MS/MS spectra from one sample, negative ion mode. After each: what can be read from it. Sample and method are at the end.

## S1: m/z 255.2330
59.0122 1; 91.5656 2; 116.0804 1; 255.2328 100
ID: Ion formula C16H31O2-; adduct and structure open. This scan alone may not settle the call. Retention time: 0.1 min. CE 32.5.

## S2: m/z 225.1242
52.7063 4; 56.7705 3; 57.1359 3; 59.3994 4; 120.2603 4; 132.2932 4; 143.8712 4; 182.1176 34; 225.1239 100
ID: Neutral losses: HNCO to 182.1176. C11H17N2O3-; most likely C11H18N2O3 as [M-H]-. No structure assigned. Likely class: Diazines. This scan alone may not settle the call. Retention time: 0.2 min. CE 32.5.
Chance of each structure for C11H18N2O3 [M-H]-: pentobarbital, CCCC(C)C1(CC)C(=O)NC(=O)NC1=O (0.36); 5-butyl-5-propyl-1,3-diazinane-2,4,6-trione, CCCCC1(CCC)C(=O)NC(=O)NC1=O (0.03); not listed (0.61)

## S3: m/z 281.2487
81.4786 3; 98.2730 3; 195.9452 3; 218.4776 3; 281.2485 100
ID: Ion formula probably C18H33O2-. This scan alone may not settle the call. Retention time: 0.2 min. CE 32.5.

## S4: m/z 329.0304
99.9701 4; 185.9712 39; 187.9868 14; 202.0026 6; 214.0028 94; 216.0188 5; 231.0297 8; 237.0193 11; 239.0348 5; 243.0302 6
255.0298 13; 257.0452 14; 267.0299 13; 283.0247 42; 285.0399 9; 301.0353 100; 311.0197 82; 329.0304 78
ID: Neutral losses: H2O to 311.0197, CO to 301.0353, CH2O2 to 283.0247, C2H2O3 to 255.0298. Ion formula probably C16H9O8-. The call may need more than this one scan. Retention time: 0.2 min. CE 32.5.

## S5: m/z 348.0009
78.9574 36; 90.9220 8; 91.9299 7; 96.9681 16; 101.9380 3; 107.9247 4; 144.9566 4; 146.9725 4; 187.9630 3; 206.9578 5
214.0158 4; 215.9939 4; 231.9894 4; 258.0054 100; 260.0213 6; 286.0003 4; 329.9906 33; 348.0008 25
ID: Reads as inorganic or metal-containing ion. This scan alone may not settle the call. Retention time: 0.2 min. CE 32.5.

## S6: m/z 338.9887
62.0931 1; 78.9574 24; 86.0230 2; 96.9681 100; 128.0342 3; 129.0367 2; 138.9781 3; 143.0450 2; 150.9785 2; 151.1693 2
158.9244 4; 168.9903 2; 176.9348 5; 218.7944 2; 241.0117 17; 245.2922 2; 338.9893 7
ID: Neutral losses: H3PO4 to 241.0117. Ion formula probably C6H13O12P2-. The call may need more than this one scan. Some main peaks are unassigned, so the spectrum may be mixed. Retention time: 0.2 min. CE 32.5.

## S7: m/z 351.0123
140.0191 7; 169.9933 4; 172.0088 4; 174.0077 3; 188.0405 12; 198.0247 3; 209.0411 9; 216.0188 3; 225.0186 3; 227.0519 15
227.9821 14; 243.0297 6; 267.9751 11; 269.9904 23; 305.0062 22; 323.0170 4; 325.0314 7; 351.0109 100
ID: Neutral losses: CO to 323.0170, CH2O2 to 305.0062. Ion formula C16H8NaO8-; adduct and structure open. Another ion of the same compound would help confirm this. Retention time: 0.2 min. CE 32.5.

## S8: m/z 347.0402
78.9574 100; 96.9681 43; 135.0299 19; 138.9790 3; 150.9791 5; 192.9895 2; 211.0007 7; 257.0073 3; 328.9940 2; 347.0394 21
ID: Ion formula probably C16H11O9-. Another ion of the same compound would help confirm this. Some main peaks are unassigned, so the spectrum may be mixed. Retention time: 0.2 min. CE 32.5.

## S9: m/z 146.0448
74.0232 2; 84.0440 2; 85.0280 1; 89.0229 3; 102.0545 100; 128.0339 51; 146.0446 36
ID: Neutral losses: H2O to 128.0339, CO2 to 102.0545. Formula: undetermined. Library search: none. Retention time: 0.2 min. CE 32.5.

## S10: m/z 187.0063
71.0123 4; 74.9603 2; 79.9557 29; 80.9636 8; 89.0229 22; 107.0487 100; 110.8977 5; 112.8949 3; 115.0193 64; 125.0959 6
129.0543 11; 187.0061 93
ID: Neutral losses: SO3 to 107.0487. C7H7O4S-; most likely C7H8O4S as [M-H]-. No structure assigned. The spectrum may be mixed. Retention time: 0.2 min. CE 32.5.

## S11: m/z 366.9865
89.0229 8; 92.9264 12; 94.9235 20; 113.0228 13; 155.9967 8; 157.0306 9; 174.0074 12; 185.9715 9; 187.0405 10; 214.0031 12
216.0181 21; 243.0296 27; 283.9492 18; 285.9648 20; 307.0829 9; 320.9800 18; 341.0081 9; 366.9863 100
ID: Reads as metal adduct ion. Retention time: 0.2 min. CE 32.5.

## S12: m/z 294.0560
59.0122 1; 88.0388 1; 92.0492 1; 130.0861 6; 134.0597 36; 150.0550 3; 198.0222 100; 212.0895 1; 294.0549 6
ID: Formula: undetermined. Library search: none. Retention time: 0.2 min. CE 32.5.

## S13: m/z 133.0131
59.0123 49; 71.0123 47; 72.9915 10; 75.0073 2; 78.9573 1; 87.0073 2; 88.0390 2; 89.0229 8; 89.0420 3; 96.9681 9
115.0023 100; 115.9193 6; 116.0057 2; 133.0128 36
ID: Neutral losses: H2O to 115.0023, C2H4O2 to 72.9915, C2H2O3 to 59.0123. Formula: undetermined. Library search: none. Retention time: 0.2 min. CE 32.5.

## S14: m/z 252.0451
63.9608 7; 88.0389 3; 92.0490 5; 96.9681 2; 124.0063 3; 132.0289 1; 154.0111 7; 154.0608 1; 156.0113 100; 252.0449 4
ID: C10H10N3O3S-; most likely C10H11N3O3S as [M-H]-. No structure assigned. The call may need more than this one scan. Retention time: 0.2 min. CE 32.5.

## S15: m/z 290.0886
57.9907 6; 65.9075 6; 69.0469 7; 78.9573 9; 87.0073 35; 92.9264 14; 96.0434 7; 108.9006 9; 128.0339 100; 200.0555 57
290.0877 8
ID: Ion formula C11H16NO8-; adduct and structure open. This scan alone may not settle the call. Retention time: 0.2 min. CE 32.5.

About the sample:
Source: Homo sapiens
MS platform: Thermo Q Exactive Orbitrap
Study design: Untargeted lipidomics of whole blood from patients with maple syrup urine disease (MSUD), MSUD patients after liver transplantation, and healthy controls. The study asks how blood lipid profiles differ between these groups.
This injection: extract: methanol; material: whole blood; method: reversed-phase C18, negative mode; clinical group: MSUD after liver transplant; sample source: Whole blood
Title: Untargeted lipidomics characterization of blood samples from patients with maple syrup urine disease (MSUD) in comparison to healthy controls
